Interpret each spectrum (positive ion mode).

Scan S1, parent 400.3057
81.0700 32 "C6H9+"
119.0854 30 "C9H11+"
125.0960 39 "C8H13O+"
137.0961 29 "C9H13O+"
181.1223 96 "C11H17O2+"
203.1306 30 "C13H17NO+•"
208.1332 100 "C12H18NO2+ (C10H24O3 lost)"
226.1437 85 "C12H20NO3+ (C10H22O2 lost)"
273.1850 33
291.1950 74
Annotation?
Tentative composition C22H42NO5+. RT = 5.0 min

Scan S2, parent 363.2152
81.0705 1 "C6H9+"
121.1018 1 "C9H13+"
149.0253 3
209.1150 11 "C10H18NaO3+ (C9H14O2 lost)"
265.1403 4 "C13H22NaO4+ (C6H10O lost)"
276.1718 1
323.1593 6
331.1934 1
335.1569 2
363.2141 100 "C19H32NaO5+ precursor"
What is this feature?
C19H32NaO5+; most likely C19H32O5 as [M+Na]+. No structure assigned. This scan alone may not settle the call. RT = 5.0 min

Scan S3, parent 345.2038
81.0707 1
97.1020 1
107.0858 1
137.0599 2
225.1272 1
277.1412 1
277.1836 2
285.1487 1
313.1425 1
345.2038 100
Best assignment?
Tentative composition C19H30NaO4+. This scan alone may not settle the call. RT = 5.0 min

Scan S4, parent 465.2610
81.0700 16 "C6H9+"
83.0856 24 "C6H11+"
97.1011 17 "C7H13+"
98.9841 27 "H4O4P+"
155.0103 68 "C3H8O5P+"
311.2570 100 "C19H35O3+ (C3H7O5P lost)"
312.2605 25
335.2575 26 "C21H35O3+ (CH7O5P lost)"
336.2609 15
447.2498 15 "C22H40O7P+ (H2O lost)"
What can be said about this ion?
Tentative composition C22H42O8P+. Class: Glycerophospholipids. RT = 5.1 min

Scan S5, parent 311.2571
81.0700 13 "C6H9+"
83.0856 59 "C6H11+"
85.1013 9 "C6H13+"
95.0855 13 "C7H11+"
97.1012 51 "C7H13+"
111.1168 17 "C8H15+"
121.1011 11 "C9H13+ (C10H22O3 lost)"
293.2103 47
294.2139 11
311.2571 100 "C19H35O3+ precursor"
What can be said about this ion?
A weak lead: MG 16:1, C19H36O4, [M+H-H2O]+. RT = 5.1 min

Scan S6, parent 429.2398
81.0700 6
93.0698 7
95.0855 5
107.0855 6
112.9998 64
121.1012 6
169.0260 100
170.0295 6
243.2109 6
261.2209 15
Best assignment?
By mass alone: 121.1012 C9H13+, 107.0855 C8H11+, 95.0855 C7H11+, 93.0698 C7H9+, 81.0700 C6H9+. Ranked ion formulas (unconfirmed): C22H38O6P+, score 0.48. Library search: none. RT = 5.1 min

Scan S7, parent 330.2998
75.0636 40
81.0701 14 "C6H9+"
86.0600 11 "C4H8NO+"
95.0855 17 "C7H11+"
282.2784 38 "C18H36NO+ (CH4O2 lost)"
294.2784 25 "C19H36NO+ (2 H2O lost)"
300.2891 15 "C18H38NO2+ (CH2O lost)"
312.2888 23 "C19H38NO2+ (H2O lost)"
313.1761 19
330.2997 100 "C19H40NO3+ precursor"
Annotation?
Ion formula C19H40NO3+; adduct and structure open. RT = 5.1 min

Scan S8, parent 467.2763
81.0700 9 "C6H9+"
83.0856 8 "C6H11+"
85.1012 9 "C6H13+"
95.0855 15 "C7H11+"
98.9841 17 "H4O4P+"
109.1011 9 "C8H13+"
155.0103 56 "C3H8O5P+"
313.2727 100 "C19H37O3+ (C3H7O5P lost)"
314.2762 26
449.2656 11 "C22H42O7P+ (H2O lost)"
Annotation?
Tentative composition C22H44O8P+. RT = 5.1 min

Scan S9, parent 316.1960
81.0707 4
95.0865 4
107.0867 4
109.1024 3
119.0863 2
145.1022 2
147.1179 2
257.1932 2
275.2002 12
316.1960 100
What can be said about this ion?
By mass alone: 95.0865 C7H11+, 81.0707 C6H9+. No confident formula. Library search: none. RT = 5.2 min

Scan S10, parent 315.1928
81.0707 1 "C6H9+"
83.0864 1 "C6H11+"
85.1020 2 "C6H13+"
95.0855 3 "C7H11+"
109.1013 2 "C8H13+"
121.1024 1
147.1187 1
275.1994 3
297.3023 1
315.1927 100 "C18H28NaO3+ precursor"
Annotation?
Tentative composition C18H28NaO3+. RT = 5.2 min

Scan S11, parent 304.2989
81.0700 2 "C6H9+"
91.0542 52 "C7H7+"
92.0575 4
107.0490 2
149.0960 3
212.2371 29 "C14H30N+ (C7H8 lost)"
213.2405 5
273.1848 2
304.2990 100 "C21H38N+ precursor"
Annotation?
[M]+ of C21H38N; probably Benzododecinium, CCCCCCCCCCCC[N+](C)(C)Cc1ccccc1 or a near isomer. Class: Benzene and substituted derivatives. RT = 5.2 min.
Candidates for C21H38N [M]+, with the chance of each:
- Benzododecinium, CCCCCCCCCCCC[N+](C)(C)Cc1ccccc1 (78%)
- something else (22%)

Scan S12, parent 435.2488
81.0700 32 "C6H9+"
83.0856 11 "C6H11+"
95.0855 36 "C7H11+"
98.9842 35 "H4O4P+"
109.1012 20 "C8H13+"
155.0104 39 "C3H8O5P+"
245.2262 13 "C18H29+ (C3H11O7P lost)"
263.2367 27 "C18H31O+ (C3H9O6P lost)"
337.2733 100 "C21H37O3+ (H3PO4 lost)"
338.2768 29
Best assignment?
A weak lead: LPA 18:2, C21H39O7P, [M+H]+. RT = 5.2 min

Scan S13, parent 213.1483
79.0544 29 "C6H7+ (C6H14O3 lost)"
81.0700 16 "C6H9+ (C6H12O3 lost)"
93.0699 40 "C7H9+ (C5H12O3 lost)"
97.0648 15 "C6H9O+ (C6H12O2 lost)"
107.0855 33 "C8H11+ (C4H10O3 lost)"
121.1011 16 "C9H13+ (C3H8O3 lost)"
135.1167 100 "C10H15+ (C2H6O3 lost)"
145.1011 18 "C11H13+ (CH8O3 lost)"
163.1117 15 "C11H15O+ (CH6O2 lost)"
181.1223 17 "C11H17O2+ (CH4O lost)"
Best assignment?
C12H21O3+; most likely C12H20O3 as [M+H]+. No structure assigned. RT = 5.2 min

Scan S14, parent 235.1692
81.0700 3 "C6H9+ (C9H14O2 lost)"
91.0541 2 "C7H7+ (C8H16O2 lost)"
93.0699 3 "C7H9+ (C8H14O2 lost)"
95.0856 3 "C7H11+ (C8H12O2 lost)"
107.0855 3 "C8H11+ (C7H12O2 lost)"
121.1012 3 "C9H13+ (C6H10O2 lost)"
133.1011 4 "C10H13+ (C5H10O2 lost)"
179.1065 23 "C11H15O2+ (C4H8 lost)"
180.1125 3
235.1691 100 "C15H23O2+ precursor"
Best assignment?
C15H23O2+; most likely C15H22O2 as [M+H]+. No structure assigned. RT = 5.2 min.
Candidates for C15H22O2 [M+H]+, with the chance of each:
- 3,5-Ditert-butyl-4-hydroxybenzaldehyde, CC(C)(C)c1cc(C=O)cc(C(C)(C)C)c1O (46%)
- 3,5-Di-tert-butylsalicylaldehyde, CC(C)(C)c1cc(C=O)c(O)c(C(C)(C)C)c1 (10%)
- something else (44%)

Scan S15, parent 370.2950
93.0698 35 "C7H9+"
107.0855 42 "C8H11+"
121.1011 39 "C9H13+"
135.1166 39 "C10H15+"
227.1794 40
245.1896 42
273.1843 100
277.2155 88 "C18H29O2+ (C3H11NO2 lost)"
305.2101 73
323.2212 36
Best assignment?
Ion formula C21H40NO4+; adduct and structure open. RT = 5.2 min

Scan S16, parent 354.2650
81.0700 53 "C6H9+"
95.0855 50 "C7H11+"
109.1012 43 "C8H13+"
182.1176 96 "C10H16NO2+ (C10H20O2 lost)"
200.1280 100 "C10H18NO3+ (C10H18O lost)"
224.1282 34 "C12H18NO3+ (C8H18O lost)"
242.1386 44 "C12H20NO4+ (C8H16 lost)"
263.2366 36 "C18H31O+ (C2H5NO3 lost)"
312.2524 79 "C18H34NO3+ (C2H2O lost)"
354.2640 38 "C20H36NO4+ precursor"
What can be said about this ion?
Tentative composition C20H36NO4+. RT = 5.2 min

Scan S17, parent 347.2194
235.1341 2 "C14H19O3+ (C5H13NaO lost)"
249.1499 1 "C15H21O3+ (C4H11NaO lost)"
265.1442 1
347.2193 100 "C19H32NaO4+ precursor"
Annotation?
Tentative composition C19H32NaO4+. This scan alone may not settle the call. RT = 5.2 min

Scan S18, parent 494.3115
81.0700 47 "C6H9+"
95.0855 33 "C7H11+"
109.1012 35 "C8H13+"
133.1012 59 "C10H13+"
151.1117 68 "C10H15O+"
153.0546 100 "C8H9O3+"
156.9638 41
183.1378 28 "C11H19O2+"
337.2733 57 "C21H37O3+ (C6H7NO4 lost)"
445.2583 36 "C26H37O6+ (CH7NO lost)"
Identity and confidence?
C27H44NO7+; most likely C27H40O7 as [M+NH4]+. No structure assigned. RT = 5.2 min

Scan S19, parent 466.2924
81.0700 18 "C6H9+"
83.0856 7 "C6H11+"
93.0698 5 "C7H9+"
95.0855 18 "C7H11+"
97.1012 5 "C7H13+"
109.1011 9 "C8H13+"
112.9997 16 "CH6O4P+"
169.0260 25 "C4H10O5P+"
337.2732 100 "C21H37O3+ (CH8NO4P lost)"
338.2765 29
Annotation?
[M+NH4]+ of C22H41O7P; a weak lead is CCCCCC=CCC=CCCCCCCCC(=O)OCC(O)COP(=O)(O)OC or something close to it. Class: Glycerophospholipids. RT = 5.3 min.
Candidates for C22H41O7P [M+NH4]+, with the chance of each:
- CCCCCC=CCC=CCCCCCCCC(=O)OCC(O)COP(=O)(O)OC (52%)
- CCCCCC=CCC=CCCCCCCCC(=O)OC(CO)COP(=O)(O)OC (in silico) (4%)
- something else (44%)

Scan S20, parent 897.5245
81.0700 16 "C6H9+"
83.0856 6 "C6H11+"
93.0699 5 "C7H9+"
95.0855 15 "C7H11+"
109.1011 7 "C8H13+"
112.9997 17 "CH6O4P+"
169.0260 31 "C4H10O5P+"
263.2365 4 "C18H31O+"
337.2732 100 "C21H37O3+"
338.2766 25
Annotation?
C44H83O14P2+; most likely C22H41O7P as [2M+H]+. No structure assigned. This ion alone may not settle the call. RT = 5.3 min

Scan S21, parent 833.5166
79.0544 15 "C6H7+"
81.0700 33 "C6H9+"
93.0699 24 "C7H9+"
95.0855 41 "C7H11+"
109.1012 20 "C8H13+"
121.1011 17 "C9H13+"
313.2729 21 "C19H37O3+"
573.4875 100 "C37H65O4+"
574.4910 43
575.4984 15
Annotation?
A weak lead: PI 34:3, C43H77O13P, [M+H]+. RT = 5.3 min

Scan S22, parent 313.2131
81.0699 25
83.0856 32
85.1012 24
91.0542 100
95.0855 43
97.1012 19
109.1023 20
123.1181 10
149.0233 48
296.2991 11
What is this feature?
By mass alone: 97.1012 C7H13+, 95.0855 C7H11+, 91.0542 C7H7+, 85.1012 C6H13+, 83.0856 C6H11+, 81.0699 C6H9+. No confident formula. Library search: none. RT = 5.3 min

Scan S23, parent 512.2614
83.0864 2 "C6H11+"
84.0451 2 "C4H6NO+"
95.0863 2 "C7H11+"
97.1022 2 "C7H13+"
107.0867 2
256.2637 3 "C16H34NO+"
283.2629 4 "C18H35O2+"
314.2808 2
347.2196 8
512.2614 100 "C27H39NNaO7+ precursor"
What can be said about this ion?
Tentative composition C27H39NNaO7+. This ion alone may not settle the call. RT = 5.3 min

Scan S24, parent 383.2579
93.0699 15 "C7H9+"
95.0855 17 "C7H11+"
105.0698 15 "C8H9+"
107.0855 15 "C8H11+"
109.1012 100 "C8H13+"
121.1011 15 "C9H13+"
147.1167 18 "C11H15+"
161.1324 14 "C12H17+"
221.1534 16 "C14H21O2+ (C11H14O lost)"
254.1383 15
Annotation?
C25H35O3+; most likely C25H34O3 as [M+H]+. No structure assigned. RT = 5.3 min

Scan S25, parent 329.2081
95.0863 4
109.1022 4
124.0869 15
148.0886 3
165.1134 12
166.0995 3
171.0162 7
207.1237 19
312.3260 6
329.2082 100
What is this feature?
Ion formula C19H30NaO3+; adduct and structure open. This ion alone may not settle the call. RT = 5.4 min

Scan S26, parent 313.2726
81.0700 18 "C6H9+"
83.0856 15 "C6H11+"
85.1013 26 "C6H13+"
89.0598 5
95.0855 27 "C7H11+"
97.1012 10 "C7H13+"
109.1012 16 "C8H13+"
123.1168 7 "C9H15+ (C10H22O3 lost)"
257.2474 7 "C16H33O2+ (C3H4O lost)"
313.2728 100 "C19H37O3+ precursor"
What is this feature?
A weak lead: MG 16:0, C19H38O4, [M+H-H2O]+. RT = 5.4 min

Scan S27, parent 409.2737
81.0700 26 "C6H9+"
93.0699 24 "C7H9+"
95.0491 30 "C6H7O+"
105.0698 44 "C8H9+"
109.1012 100 "C8H13+"
119.0855 32 "C9H11+"
145.1012 28 "C11H13+"
147.1168 34 "C11H15+"
165.0909 31 "C10H13O2+"
221.1534 47 "C14H21O2+ (C13H16O lost)"
Best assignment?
C27H37O3+; most likely C27H36O3 as [M+H]+. No structure assigned. RT = 5.5 min.
Candidates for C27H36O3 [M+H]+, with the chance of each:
- Apo-10'-violaxanthal, CC(C=CC=O)=CC=CC=C(C)C=CC=C(C)C=CC12OC1(C)CC(O)CC2(C)C (23%)
- CC(C=CC=O)=CC=CC=C(C)C=CC=C(C)C1C=C2C(C)(C)CC(O)CC2(C)O1 (in silico) (5%)
- CC(=O)CCCC(C)(C)C(=O)C=CC(C)=CC=CC(C)=CC=CC=C(C)C=CC=O (3%)
- something else (69%)

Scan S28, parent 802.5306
81.0700 13 "C6H9+"
86.0965 48 "C5H12N+"
95.0855 13 "C7H11+"
146.9817 100 "C2H5NaO4P+"
184.0732 19
619.4694 48
620.4732 25
743.4609 22 "C41H69NaO8P+ (C3H9N lost)"
744.4654 13 "C41H70NaO8P+•"
802.5380 18 "C44H78NNaO8P+ precursor"
Identity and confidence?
Tentative composition C44H78NNaO8P+. This scan alone may not settle the call. RT = 5.5 min

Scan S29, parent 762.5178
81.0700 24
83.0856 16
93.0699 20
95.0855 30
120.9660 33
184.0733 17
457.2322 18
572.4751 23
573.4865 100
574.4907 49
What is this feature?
By mass alone: 95.0855 C7H11+, 93.0699 C7H9+, 83.0856 C6H11+, 81.0700 C6H9+. No confident formula. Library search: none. RT = 5.5 min

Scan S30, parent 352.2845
95.0855 28 "C7H11+"
97.0648 61 "C6H9O+"
109.1012 26 "C8H13+"
136.1120 53 "C9H14N+"
137.0962 34 "C9H13O+"
155.1066 53 "C9H15O2+ (C12H23NO lost)"
182.1176 93 "C10H16NO2+ (C11H22O lost)"
200.1280 100 "C10H18NO3+ (C11H20 lost)"
275.2000 87 "C18H27O2+ (C3H11NO lost)"
307.2263 26 "C19H31O3+ (C2H7N lost)"
What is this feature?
Tentative composition C21H38NO3+. RT = 5.5 min

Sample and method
Organism or sample type: Zea mays with Bacillus subtilis
Acquired on: Q-Exactive
Study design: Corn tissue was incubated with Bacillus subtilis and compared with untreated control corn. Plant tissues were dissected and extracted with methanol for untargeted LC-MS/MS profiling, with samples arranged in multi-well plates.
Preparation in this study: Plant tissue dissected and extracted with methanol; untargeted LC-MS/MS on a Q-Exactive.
Treatment: Bacillus subtilis inoculation
Extract: methanol
Material: corn plant tissue
Data set: Corn-Bacillus Interaction V
